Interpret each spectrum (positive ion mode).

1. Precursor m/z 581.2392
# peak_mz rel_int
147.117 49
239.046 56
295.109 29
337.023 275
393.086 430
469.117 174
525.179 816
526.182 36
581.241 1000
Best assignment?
Mass differences fit C4H8 to 525.179. Fragments with one fitting formula: 147.117 C11H15+. Retention time: 7.9 min.

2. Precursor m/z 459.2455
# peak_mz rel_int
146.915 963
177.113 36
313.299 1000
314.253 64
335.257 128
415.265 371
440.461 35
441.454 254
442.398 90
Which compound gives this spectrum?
Ion formula probably C21H41NaO7P+. A better scan would help confirm this. Retention time: 7.4 min.

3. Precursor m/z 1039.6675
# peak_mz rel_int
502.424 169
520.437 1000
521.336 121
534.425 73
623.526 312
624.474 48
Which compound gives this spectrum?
Ion formula probably C52H101N2O14P2+. A better scan would help confirm this. Some main peaks are unassigned, so the spectrum may be mixed. Retention time: 6.7 min.

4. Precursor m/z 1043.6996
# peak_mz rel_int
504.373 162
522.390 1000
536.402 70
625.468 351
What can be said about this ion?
Composition C52H105N2O14P2+; not identified further. A better scan would help confirm this. Some main peaks are unassigned, so the spectrum may be mixed. Retention time: 7.7 min.

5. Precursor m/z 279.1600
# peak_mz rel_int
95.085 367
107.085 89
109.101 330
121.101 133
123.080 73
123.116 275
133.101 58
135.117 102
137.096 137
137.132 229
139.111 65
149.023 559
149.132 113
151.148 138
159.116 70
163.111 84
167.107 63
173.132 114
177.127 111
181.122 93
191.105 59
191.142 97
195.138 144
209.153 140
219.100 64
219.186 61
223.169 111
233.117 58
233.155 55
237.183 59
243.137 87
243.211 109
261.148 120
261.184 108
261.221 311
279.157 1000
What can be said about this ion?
Tentative formulas, best first: C13H27O4S+ (score 0.69, explains 77%). The first would be C13H26O4S as [M+H]+. If C13H27O4S+: assigned ions: 209.153 C13H21O2+, 195.138 C12H19O2+, 191.142 C13H19O+, 181.122 C11H17O2+, 177.127 C12H17O+, 173.132 C13H17+, 167.107 C10H15O2+, 163.111 C11H15O+, 159.116 C12H15+, 151.148 C11H19+, 149.132 C11H17+, 139.111 C9H15O+, 137.132 C10H17+, 137.096 C9H13O+, 135.117 C10H15+, 133.101 C10H13+, 123.116 C9H15+, 123.080 C8H11O+, 121.101 C9H13+, 109.101 C8H13+, 107.085 C8H11+, 95.085 C7H11+. Retention time: 7.1 min.

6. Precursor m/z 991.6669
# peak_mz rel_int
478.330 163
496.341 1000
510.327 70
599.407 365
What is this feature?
Composition C48H101N2O14P2+; not identified further. A better scan would help confirm this. Confidence 0.96. Retention time: 7.5 min.
Annotated peaks: 478.330: C31H44NO3+; 496.341: C31H46NO4+

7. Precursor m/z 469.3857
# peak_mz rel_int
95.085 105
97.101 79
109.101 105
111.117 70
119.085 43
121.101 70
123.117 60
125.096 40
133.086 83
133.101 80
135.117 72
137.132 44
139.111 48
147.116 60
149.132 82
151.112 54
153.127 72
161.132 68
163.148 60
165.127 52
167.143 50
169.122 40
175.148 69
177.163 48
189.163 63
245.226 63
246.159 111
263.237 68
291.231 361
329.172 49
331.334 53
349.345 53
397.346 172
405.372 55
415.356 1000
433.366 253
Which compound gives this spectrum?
Likely formula C28H52O5 ([M+H]+, ion C28H53O5+). Confidence 0.71. Retention time: 7.1 min.
Annotated peaks: 95.085: C7H11+; 97.101: C7H13+; 109.101: C8H13+; 111.117: C8H15+; 119.085: C9H11+; 121.101: C9H13+; 123.117: C9H15+; 133.101: C10H13+; 135.117: C10H15+; 137.132: C10H17+; 139.111: C9H15O+; 147.116: C11H15+; 149.132: C11H17+; 151.112: C10H15O+; 153.127: C10H17O+; 161.132: C12H17+; 163.148: C12H19+; 165.127: C11H17O+; 167.143: C11H19O+; 175.148: C13H19+; 177.163: C13H21+; 189.163: C14H21+; 245.226: C18H29+; 263.237: C18H31O+; 331.334: C24H43+; 349.345: C24H45O+; 397.346: C28H45O+ loss of H8O4; 405.372: C27H49O2+ loss of CH2O2 + H2O; 415.356: C28H47O2+ loss of 3 H2O; 433.366: C28H49O3+ loss of 2 H2O

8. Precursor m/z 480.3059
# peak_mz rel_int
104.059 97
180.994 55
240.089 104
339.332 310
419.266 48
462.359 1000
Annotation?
Composition C23H47NO7P+; not identified further. A better scan would help confirm this. Retention time: 8.0 min.

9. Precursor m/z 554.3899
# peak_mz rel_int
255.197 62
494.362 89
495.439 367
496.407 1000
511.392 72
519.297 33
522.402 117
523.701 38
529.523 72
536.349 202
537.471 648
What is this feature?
Ion formula probably C26H57N3O7P+. A better scan would help confirm this. Retention time: 7.5 min.

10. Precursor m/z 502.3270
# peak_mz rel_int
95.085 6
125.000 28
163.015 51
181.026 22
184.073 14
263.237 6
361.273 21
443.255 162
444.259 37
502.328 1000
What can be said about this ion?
Ion formula probably C26H49NO6P+. Confidence 0.88. Retention time: 6.8 min.
Annotated peaks: 125.000: C2H6O4P+; 163.015: C5H8O4P+; 181.026: C5H10O5P+; 184.073: C5H15NO4P+; 361.273: C23H37O3+; 443.255: C23H40O6P+ loss of C3H9N; 502.328: C26H49NO6P+ precursor

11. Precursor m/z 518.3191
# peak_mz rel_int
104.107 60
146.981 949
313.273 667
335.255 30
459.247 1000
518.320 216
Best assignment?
Tentatively the lipid LPC 16:0 (C24H50NO7P, [M+Na]+). Confidence 0.64. Retention time: 7.2 min.
Annotated peaks: 104.107: C5H14NO+; 146.981: C2H5NaO4P+; 313.273: C19H37O3+; 459.247: C21H41NaO7P+ loss of C3H9N; 518.320: C24H50NNaO7P+ precursor

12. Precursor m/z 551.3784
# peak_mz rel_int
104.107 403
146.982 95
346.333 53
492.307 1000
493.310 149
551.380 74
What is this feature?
Mass differences fit C3H9N to 492.307. Fragments with one fitting formula: 104.107 C5H14NO+. Commonly read as 104.107 (choline), though other structures fit. Retention time: 7.6 min.

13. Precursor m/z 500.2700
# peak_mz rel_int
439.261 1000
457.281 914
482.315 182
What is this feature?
Composition C23H44NNaO7P+; not identified further. A better scan would help confirm this. Retention time: 6.9 min.

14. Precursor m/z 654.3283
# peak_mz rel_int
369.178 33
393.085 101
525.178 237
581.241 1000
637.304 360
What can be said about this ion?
Ion formula probably C33H54NO8P2+. Confidence 0.58. Retention time: 7.7 min.
Chance of each structure for C33H50O8P2 [M+NH4]+: CC(C)(C)c1ccc(OP2(=O)OCC3(CO2)COP(=O)(Oc2ccc(C(C)(C)C)cc2C(C)(C)C)OC3)c(C(C)(C)C)c1, p=0.33; none of these, p=0.67
Annotated peaks: 393.085: C15H23O8P2+; 525.178: C25H35O8P2+; 581.241: C29H43O8P2+ loss of C4H11N; 637.304: C33H51O8P2+ loss of NH3

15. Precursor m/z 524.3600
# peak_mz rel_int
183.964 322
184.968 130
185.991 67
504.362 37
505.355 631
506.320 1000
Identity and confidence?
Ion formula probably C26H53NO7P+. What was isolated is the M+2 isotope of that ion. Retention time: 7.6 min.

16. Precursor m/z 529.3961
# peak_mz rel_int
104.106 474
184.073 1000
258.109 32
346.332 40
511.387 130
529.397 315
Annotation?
Mass differences fit H2O to 511.387. Fragments with one fitting formula: 104.106 C5H14NO+. Commonly read as 104.106 (choline), though other structures fit. Tentative formulas, best first: C25H58N2O7P+ (score 0.12, explains 89%). Retention time: 7.6 min.

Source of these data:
Species: Homo sapiens
Acquired on: LTQ Velos ETD
Preparation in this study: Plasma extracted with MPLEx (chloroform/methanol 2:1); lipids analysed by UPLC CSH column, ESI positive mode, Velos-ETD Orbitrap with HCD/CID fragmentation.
Method: LC-MS/MS lipidomics, positive mode
Material: blood plasma
Clinical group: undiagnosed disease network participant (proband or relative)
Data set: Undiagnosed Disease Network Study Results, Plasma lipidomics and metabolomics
